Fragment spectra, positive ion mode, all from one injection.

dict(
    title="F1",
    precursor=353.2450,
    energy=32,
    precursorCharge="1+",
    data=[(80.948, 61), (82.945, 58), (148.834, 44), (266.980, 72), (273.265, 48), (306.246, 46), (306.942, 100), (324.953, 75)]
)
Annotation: Composition C22H34NaO2+; not identified further. Another ion of the same compound would help confirm this. Eluted at 989 s.

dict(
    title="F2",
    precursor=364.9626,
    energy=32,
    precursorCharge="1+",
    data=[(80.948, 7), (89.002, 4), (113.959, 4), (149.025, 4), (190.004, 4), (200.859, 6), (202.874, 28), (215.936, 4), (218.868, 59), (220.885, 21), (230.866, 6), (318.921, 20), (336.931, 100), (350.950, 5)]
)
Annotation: Reads as inorganic or metal-containing ion. Eluted at 991 s.

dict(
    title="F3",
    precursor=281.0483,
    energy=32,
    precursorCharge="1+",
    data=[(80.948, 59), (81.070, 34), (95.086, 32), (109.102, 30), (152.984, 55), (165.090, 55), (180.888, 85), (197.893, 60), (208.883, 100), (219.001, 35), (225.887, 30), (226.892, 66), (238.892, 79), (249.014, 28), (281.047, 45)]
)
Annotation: Reads as inorganic or metal-containing ion. Eluted at 991 s.

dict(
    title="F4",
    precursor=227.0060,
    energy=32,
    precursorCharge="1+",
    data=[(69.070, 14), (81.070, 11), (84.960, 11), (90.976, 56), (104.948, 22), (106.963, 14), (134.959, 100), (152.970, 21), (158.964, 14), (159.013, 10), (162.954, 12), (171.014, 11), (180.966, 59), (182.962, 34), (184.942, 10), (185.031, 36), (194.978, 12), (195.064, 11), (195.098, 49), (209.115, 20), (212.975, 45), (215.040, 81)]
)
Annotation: Probably not a sample metabolite as such: nickel adduct ion, NiC6H12NO3Na+. The spectrum may be mixed. Eluted at 990 s.

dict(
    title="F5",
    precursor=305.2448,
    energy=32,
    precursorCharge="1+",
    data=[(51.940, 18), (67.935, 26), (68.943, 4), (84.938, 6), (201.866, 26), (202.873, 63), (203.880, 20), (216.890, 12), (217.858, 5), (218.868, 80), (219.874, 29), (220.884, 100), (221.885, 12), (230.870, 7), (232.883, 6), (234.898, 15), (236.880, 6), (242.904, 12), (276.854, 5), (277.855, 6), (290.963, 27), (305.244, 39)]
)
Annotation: Composition C18H34NaO2+; not identified further. Another ion of the same compound would help confirm this. Much of the strong signal is not assigned to this ion. The spectrum may be mixed. Eluted at 990 s.

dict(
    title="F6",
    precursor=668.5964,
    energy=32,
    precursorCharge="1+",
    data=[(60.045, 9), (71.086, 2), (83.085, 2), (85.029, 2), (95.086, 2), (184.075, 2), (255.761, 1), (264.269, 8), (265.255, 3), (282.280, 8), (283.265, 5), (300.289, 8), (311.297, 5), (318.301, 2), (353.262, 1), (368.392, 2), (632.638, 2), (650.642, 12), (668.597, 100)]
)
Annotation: Fragments with one fitting formula: 85.029 C4H5O2+, 83.085 C6H11+, 71.086 C5H11+, 60.045 C2H6NO+. Formula: undetermined. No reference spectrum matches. Eluted at 990 s.

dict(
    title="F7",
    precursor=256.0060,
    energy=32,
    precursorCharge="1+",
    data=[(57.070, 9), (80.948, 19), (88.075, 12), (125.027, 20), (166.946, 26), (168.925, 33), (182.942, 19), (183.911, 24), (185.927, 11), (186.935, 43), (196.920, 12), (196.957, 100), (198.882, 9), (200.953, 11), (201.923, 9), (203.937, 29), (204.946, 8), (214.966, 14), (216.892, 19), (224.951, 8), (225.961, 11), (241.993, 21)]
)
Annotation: Reads as inorganic or metal-containing ion. Eluted at 990 s.

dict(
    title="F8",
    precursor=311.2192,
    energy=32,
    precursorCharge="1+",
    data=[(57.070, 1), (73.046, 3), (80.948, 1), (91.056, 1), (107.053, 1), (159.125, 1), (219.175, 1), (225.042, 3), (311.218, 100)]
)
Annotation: Reads as siloxane background ion. Eluted at 991 s.

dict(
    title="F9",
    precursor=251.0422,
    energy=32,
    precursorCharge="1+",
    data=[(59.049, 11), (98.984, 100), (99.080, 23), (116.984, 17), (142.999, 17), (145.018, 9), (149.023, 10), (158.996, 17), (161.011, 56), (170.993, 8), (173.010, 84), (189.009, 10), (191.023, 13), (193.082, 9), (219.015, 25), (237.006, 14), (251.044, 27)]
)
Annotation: Reads as metal adduct ion. The spectrum may be mixed. Eluted at 991 s.

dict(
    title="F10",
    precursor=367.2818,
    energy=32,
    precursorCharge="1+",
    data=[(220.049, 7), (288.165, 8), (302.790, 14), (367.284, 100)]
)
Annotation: Composition C20H40NaO4+; not identified further. Another ion of the same compound would help confirm this. Eluted at 989 s.

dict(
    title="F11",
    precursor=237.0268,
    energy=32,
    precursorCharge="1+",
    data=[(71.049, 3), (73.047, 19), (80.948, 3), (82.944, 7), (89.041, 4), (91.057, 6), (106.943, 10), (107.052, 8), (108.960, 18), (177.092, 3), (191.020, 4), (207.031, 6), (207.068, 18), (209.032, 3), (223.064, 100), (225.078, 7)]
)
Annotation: Reads as siloxane background ion. The spectrum may be mixed. Eluted at 991 s.

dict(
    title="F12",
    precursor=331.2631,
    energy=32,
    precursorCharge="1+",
    data=[(57.070, 20, "C4H9+"), (67.055, 16, "C5H7+"), (71.085, 13, "C5H11+"), (81.070, 19, "C6H9+"), (95.086, 30, "C7H11+"), (98.984, 42), (109.101, 22, "C8H13+"), (119.086, 18, "C9H11+"), (121.101, 18, "C9H13+"), (133.101, 20, "C10H13+"), (147.116, 16, "C11H15+"), (161.133, 19, "C12H17+"), (175.148, 17, "C13H19+"), (198.881, 12), (199.889, 13), (200.898, 15), (213.906, 15), (216.890, 16), (268.963, 14), (269.968, 25), (313.270, 24), (331.265, 100, "precursor")]
)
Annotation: Best ion formula, uncertain: C22H35O2+. The spectrum may be mixed. Eluted at 989 s.

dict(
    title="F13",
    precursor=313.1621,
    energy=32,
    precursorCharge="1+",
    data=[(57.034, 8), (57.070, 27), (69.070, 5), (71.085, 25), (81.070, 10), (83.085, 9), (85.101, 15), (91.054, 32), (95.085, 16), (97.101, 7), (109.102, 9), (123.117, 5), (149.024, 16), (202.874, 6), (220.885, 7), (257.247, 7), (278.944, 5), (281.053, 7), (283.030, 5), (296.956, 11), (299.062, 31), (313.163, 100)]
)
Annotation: Fragments with one fitting formula: 123.117 C9H15+, 109.102 C8H13+, 97.101 C7H13+, 95.085 C7H11+, 91.054 C7H7+, 85.101 C6H13+, 83.085 C6H11+, 81.070 C6H9+, 71.085 C5H11+, 69.070 C5H9+, 57.070 C4H9+, 57.034 C3H5O+. Formula: undetermined. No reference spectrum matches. The spectrum may be mixed. Eluted at 988 s.

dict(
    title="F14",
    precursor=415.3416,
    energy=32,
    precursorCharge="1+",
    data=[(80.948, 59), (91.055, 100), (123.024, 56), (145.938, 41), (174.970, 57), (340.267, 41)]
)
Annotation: Composition C24H47O5+; not identified further. A better scan would help confirm this. Eluted at 988 s.

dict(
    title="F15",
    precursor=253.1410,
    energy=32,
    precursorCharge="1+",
    data=[(57.070, 17, "C4H9+"), (57.935, 5), (71.086, 7, "C5H11+"), (74.938, 10), (81.070, 11, "C6H9+"), (83.086, 7, "C6H11+"), (87.080, 19, "C5H11O+"), (95.086, 16, "C7H11+"), (97.102, 5, "C7H13+"), (98.984, 30), (99.080, 7, "C6H11O+"), (109.101, 10, "C8H13+"), (141.055, 27, "C7H9O3+"), (163.006, 9), (175.006, 17), (179.107, 14, "C11H15O2+ loss of CH7NaO2"), (197.117, 71, "C11H17O3+ loss of CH5NaO"), (210.885, 10), (221.012, 5), (221.116, 9), (228.894, 6), (253.142, 100, "precursor")]
)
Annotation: Best ion formula, uncertain: C12H22NaO4+. The spectrum may be mixed. Eluted at 988 s.
Ranked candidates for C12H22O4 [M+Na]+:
Dodecanedioic acid, O=C(O)CCCCCCCCCCC(=O)O (0.40)
other (0.60)

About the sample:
Organism: Homo sapiens
MS platform: Thermo Q Exactive HF-X Orbitrap
Birth outcome: Live birth
Clinical group: low semen quality
Material: seminal plasma
Run details: seminal quality: LSQ
Data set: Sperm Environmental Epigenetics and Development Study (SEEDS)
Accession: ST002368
